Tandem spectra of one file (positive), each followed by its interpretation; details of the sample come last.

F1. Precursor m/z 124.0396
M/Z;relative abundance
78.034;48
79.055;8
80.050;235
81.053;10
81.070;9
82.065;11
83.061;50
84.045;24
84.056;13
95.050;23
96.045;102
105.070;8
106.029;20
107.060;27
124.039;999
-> [M+H]+ of C6H5NO2; best candidate, uncertain: nicotinic acid, O=C(O)c1cccnc1. (p = 0.65). Retention 3.2 min.
Annotated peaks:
78.034 C5H4N+ (loss of CH2O2)
80.050 C5H6N+ (loss of CO2)
96.045 C5H6NO+ (loss of CO)
106.029 C6H4NO+ (loss of H2O)
124.039 C6H6NO2+ (precursor)
Ranked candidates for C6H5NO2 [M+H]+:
nicotinic acid, O=C(O)c1cccnc1: 65%
something else: 35%

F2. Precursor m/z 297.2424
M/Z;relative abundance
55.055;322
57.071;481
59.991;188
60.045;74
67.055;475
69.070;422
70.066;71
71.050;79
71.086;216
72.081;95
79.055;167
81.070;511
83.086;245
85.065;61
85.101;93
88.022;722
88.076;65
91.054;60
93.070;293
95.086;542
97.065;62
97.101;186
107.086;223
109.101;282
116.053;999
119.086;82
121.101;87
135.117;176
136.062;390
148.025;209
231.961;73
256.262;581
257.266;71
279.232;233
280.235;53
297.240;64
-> Ion formula C18H33O3+; adduct and structure open. (p = 1.00). Retention 3.3 min.
Annotated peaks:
55.055 C4H7+
57.071 C4H9+
67.055 C5H7+
69.070 C5H9+
71.050 C4H7O+
71.086 C5H11+
79.055 C6H7+
81.070 C6H9+
83.086 C6H11+
85.065 C5H9O+
85.101 C6H13+
91.054 C7H7+
93.070 C7H9+
95.086 C7H11+
97.065 C6H9O+
97.101 C7H13+
107.086 C8H11+ (loss of C10H22O3)
109.101 C8H13+ (loss of C10H20O3)
119.086 C9H11+ (loss of C9H22O3)
121.101 C9H13+ (loss of C9H20O3)
135.117 C10H15+ (loss of C8H18O3)
279.232 C18H31O2+ (loss of H2O)
297.240 C18H33O3+ (precursor)

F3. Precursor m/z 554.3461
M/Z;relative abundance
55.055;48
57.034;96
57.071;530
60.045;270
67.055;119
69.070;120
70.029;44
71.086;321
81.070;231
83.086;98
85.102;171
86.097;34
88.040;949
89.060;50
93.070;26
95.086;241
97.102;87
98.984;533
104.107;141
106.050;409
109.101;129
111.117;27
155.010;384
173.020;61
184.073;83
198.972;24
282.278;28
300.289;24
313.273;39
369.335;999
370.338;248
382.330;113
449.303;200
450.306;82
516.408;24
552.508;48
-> Ion formula C26H53NO9P+; adduct and structure open. Likely class: Glycerophospholipids. (p = 1.00). Retention 3.3 min.
Annotated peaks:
55.055 C4H7+
57.034 C3H5O+
57.071 C4H9+
60.045 C2H6NO+
67.055 C5H7+
69.070 C5H9+
70.029 C3H4NO+
71.086 C5H11+
81.070 C6H9+
83.086 C6H11+
85.102 C6H13+
88.040 C3H6NO2+
89.060 C4H9O2+
95.086 C7H11+
97.102 C7H13+
98.984 H4O4P+
104.107 C5H14NO+
106.050 C3H8NO3+
109.101 C8H13+
155.010 C3H8O5P+
184.073 C5H15NO4P+
449.303 C23H46O6P+ (loss of C3H7NO3)

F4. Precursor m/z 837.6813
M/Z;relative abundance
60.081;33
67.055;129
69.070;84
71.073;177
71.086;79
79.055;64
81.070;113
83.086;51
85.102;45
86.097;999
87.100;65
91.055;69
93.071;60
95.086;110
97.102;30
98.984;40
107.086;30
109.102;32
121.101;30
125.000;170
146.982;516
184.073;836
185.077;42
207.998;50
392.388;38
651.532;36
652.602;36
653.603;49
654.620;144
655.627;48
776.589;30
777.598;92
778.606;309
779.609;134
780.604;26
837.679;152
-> Probably SM 42:1;O2, C47H95N2O6P, as [M+Na]+. Another ion of the same compound would help confirm this. (p = 0.75). Retention 3.3 min.
Annotated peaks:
67.055 C5H7+
69.070 C5H9+
71.086 C5H11+
79.055 C6H7+
81.070 C6H9+
83.086 C6H11+
85.102 C6H13+
86.097 C5H12N+
91.055 C7H7+
93.071 C7H9+
95.086 C7H11+
146.982 C2H5NaO4P+
207.998 C3H8NNaO6P+
654.620 C44H80NO2+ (loss of C3H15NNaO4P)
837.679 C47H95N2NaO6P+ (precursor)

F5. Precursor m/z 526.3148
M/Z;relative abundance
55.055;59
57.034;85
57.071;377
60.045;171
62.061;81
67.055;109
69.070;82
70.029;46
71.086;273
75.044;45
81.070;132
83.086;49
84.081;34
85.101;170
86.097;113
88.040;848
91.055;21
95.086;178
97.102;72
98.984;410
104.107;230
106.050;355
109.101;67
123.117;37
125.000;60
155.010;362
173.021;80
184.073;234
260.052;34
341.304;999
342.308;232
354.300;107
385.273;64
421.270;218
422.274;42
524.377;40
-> Ion formula C24H49NO9P+; adduct and structure open. (p = 1.00). Retention 3.3 min.
Annotated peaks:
55.055 C4H7+
57.034 C3H5O+
57.071 C4H9+
60.045 C2H6NO+
62.061 C2H8NO+
67.055 C5H7+
69.070 C5H9+
70.029 C3H4NO+
71.086 C5H11+
75.044 C3H7O2+
81.070 C6H9+
83.086 C6H11+
85.101 C6H13+
86.097 C5H12N+
88.040 C3H6NO2+
95.086 C7H11+
97.102 C7H13+
98.984 H4O4P+
104.107 C5H14NO+
106.050 C3H8NO3+
109.101 C8H13+
125.000 C2H6O4P+
155.010 C3H8O5P+
173.021 C3H10O6P+
184.073 C5H15NO4P+
354.300 C21H40NO3+ (loss of C3H9O6P)
385.273 C18H42O6P+ (loss of C6H7NO3)

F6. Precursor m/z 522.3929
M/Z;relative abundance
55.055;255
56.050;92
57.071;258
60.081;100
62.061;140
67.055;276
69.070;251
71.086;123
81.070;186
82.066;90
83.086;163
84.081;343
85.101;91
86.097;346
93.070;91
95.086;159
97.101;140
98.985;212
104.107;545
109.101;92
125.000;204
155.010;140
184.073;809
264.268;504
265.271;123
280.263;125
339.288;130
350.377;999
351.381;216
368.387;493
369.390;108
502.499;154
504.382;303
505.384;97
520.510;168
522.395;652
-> Ion formula C27H57NO6P+; adduct and structure open. (p = 0.92). Retention 3.3 min.
Annotated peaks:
55.055 C4H7+
56.050 C3H6N+
57.071 C4H9+
60.081 C3H10N+
62.061 C2H8NO+
67.055 C5H7+
69.070 C5H9+
71.086 C5H11+
81.070 C6H9+
82.066 C5H8N+
83.086 C6H11+
84.081 C5H10N+
85.101 C6H13+
86.097 C5H12N+
93.070 C7H9+
95.086 C7H11+
97.101 C7H13+
98.985 H4O4P+
104.107 C5H14NO+
109.101 C8H13+
125.000 C2H6O4P+
155.010 C3H8O5P+
184.073 C5H15NO4P+
504.382 C27H55NO5P+ (loss of H2O)
522.395 C27H57NO6P+ (precursor)

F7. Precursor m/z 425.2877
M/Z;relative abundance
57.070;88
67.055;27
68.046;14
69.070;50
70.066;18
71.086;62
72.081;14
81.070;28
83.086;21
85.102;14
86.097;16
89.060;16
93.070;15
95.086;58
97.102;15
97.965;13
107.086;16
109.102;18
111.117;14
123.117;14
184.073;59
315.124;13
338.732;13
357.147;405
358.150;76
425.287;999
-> Ion formula C22H42NaO6+; adduct and structure open. Another ion of the same compound would help confirm this. Retention 3.3 min.

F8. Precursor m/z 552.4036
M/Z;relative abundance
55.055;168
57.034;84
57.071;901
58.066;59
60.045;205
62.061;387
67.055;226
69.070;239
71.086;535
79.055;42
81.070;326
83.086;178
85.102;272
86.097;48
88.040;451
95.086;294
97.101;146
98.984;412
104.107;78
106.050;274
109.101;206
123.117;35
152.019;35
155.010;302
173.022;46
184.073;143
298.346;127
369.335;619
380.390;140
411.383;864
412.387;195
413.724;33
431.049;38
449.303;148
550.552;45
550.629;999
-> Ion formula C28H59NO7P+; adduct and structure open. Likely class: Glycerophospholipids. (p = 0.97). Retention 3.4 min.
Annotated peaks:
55.055 C4H7+
57.034 C3H5O+
57.071 C4H9+
58.066 C3H8N+
60.045 C2H6NO+
62.061 C2H8NO+
67.055 C5H7+
69.070 C5H9+
71.086 C5H11+
79.055 C6H7+
81.070 C6H9+
83.086 C6H11+
85.102 C6H13+
86.097 C5H12N+
88.040 C3H6NO2+
95.086 C7H11+
97.101 C7H13+
98.984 H4O4P+
104.107 C5H14NO+
106.050 C3H8NO3+
109.101 C8H13+
155.010 C3H8O5P+
173.022 C3H10O6P+
184.073 C5H15NO4P+
380.390 C25H50NO+ (loss of C3H9O6P)
449.303 C23H46O6P+ (loss of C5H13NO)

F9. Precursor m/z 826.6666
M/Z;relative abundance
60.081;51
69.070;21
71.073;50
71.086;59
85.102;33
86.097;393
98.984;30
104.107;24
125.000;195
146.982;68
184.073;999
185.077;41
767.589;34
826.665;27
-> Ion formula probably C46H94NNaO7P+. Another ion of the same compound would help confirm this. (p = 0.84). Retention 3.4 min.
Annotated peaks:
60.081 C3H10N+
71.086 C5H11+
86.097 C5H12N+
146.982 C2H5NaO4P+
826.665 C46H94NNaO7P+ (precursor)

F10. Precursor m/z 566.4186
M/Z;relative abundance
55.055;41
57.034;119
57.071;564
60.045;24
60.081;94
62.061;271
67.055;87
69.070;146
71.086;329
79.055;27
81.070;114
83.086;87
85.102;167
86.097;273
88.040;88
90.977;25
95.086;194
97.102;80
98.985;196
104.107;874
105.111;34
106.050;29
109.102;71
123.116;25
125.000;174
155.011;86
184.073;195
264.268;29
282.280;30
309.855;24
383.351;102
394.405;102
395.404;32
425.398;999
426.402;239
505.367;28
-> Ion formula C29H61NO7P+; adduct and structure open. (p = 0.99). Retention 3.4 min.
Annotated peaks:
55.055 C4H7+
57.034 C3H5O+
57.071 C4H9+
60.081 C3H10N+
62.061 C2H8NO+
67.055 C5H7+
69.070 C5H9+
71.086 C5H11+
81.070 C6H9+
83.086 C6H11+
85.102 C6H13+
86.097 C5H12N+
88.040 C3H6NO2+
95.086 C7H11+
97.102 C7H13+
98.985 H4O4P+
104.107 C5H14NO+
109.102 C8H13+
125.000 C2H6O4P+
155.011 C3H8O5P+
184.073 C5H15NO4P+
394.405 C26H52NO+ (loss of C3H9O6P)

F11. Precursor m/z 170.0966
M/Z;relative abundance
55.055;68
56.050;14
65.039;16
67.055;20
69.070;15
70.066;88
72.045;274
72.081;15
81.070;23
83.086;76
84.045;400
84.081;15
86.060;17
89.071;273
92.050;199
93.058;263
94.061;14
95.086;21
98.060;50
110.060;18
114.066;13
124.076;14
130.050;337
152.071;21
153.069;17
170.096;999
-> Ion formula C12H12N+; adduct and structure open. Retention 3.4 min.

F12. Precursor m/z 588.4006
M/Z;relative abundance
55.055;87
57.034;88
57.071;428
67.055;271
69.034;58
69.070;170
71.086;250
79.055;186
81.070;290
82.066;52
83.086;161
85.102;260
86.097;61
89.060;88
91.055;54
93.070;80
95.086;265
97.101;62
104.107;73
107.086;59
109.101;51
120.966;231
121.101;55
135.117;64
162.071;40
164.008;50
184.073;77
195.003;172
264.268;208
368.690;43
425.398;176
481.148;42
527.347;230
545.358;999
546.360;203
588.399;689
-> Probably LPE 24:0, C29H60NO7P, as [M+Na]+. (p = 0.85). Retention 3.4 min.
Annotated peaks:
55.055 C4H7+
57.034 C3H5O+
57.071 C4H9+
67.055 C5H7+
69.034 C4H5O+
69.070 C5H9+
71.086 C5H11+
79.055 C6H7+
81.070 C6H9+
82.066 C5H8N+
83.086 C6H11+
85.102 C6H13+
86.097 C5H12N+
91.055 C7H7+
93.070 C7H9+
95.086 C7H11+
97.101 C7H13+
104.107 C5H14NO+
107.086 C8H11+
109.101 C8H13+
121.101 C9H13+
135.117 C10H15+
164.008 C2H8NNaO4P+
195.003 C3H9NaO6P+
545.358 C27H55NaO7P+ (loss of C2H5N)
588.399 C29H60NNaO7P+ (precursor)

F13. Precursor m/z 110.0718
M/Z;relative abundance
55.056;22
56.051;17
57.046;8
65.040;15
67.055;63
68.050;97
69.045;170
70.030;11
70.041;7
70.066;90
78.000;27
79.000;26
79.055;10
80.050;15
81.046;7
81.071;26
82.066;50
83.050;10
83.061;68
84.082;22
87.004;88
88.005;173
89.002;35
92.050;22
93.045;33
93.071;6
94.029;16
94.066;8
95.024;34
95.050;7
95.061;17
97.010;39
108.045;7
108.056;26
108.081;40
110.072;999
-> Ion formula C5H8N3+; adduct and structure open. This scan alone may not settle the call. Retention 3.4 min.

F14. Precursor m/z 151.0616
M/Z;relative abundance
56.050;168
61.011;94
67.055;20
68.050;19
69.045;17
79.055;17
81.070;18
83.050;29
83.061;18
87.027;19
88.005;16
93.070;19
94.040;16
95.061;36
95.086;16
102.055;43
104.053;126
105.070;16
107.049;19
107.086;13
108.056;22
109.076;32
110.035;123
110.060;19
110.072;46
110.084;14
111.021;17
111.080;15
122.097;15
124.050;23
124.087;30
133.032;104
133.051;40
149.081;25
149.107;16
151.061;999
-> Ion formula probably C6H7N4O+. Retention 3.5 min.

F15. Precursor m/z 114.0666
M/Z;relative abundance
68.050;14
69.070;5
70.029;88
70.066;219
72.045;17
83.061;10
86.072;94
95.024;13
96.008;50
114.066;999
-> Ion C4H8N3O+, likely [M+H]+ of C4H7N3O; structure open. Retention 3.5 min.

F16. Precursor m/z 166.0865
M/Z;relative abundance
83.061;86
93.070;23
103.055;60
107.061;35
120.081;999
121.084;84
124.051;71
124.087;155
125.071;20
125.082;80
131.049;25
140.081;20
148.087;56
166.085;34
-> Likely Phenylalanine, NC(Cc1ccccc1)C(=O)O (C9H11NO2, [M+H]+). (p = 0.88). Retention 3.5 min.
Annotated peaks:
103.055 C8H7+ (loss of CH5NO2)
120.081 C8H10N+ phenylalanine immonium
166.085 C9H12NO2+ (precursor)
Ranked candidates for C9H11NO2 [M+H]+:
Phenylalanine, NC(Cc1ccccc1)C(=O)O: 88%
something else: 12%

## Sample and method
Acquired on: Q Exactive Plus
Method: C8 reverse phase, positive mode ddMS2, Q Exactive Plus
Run type: blank
Dataset: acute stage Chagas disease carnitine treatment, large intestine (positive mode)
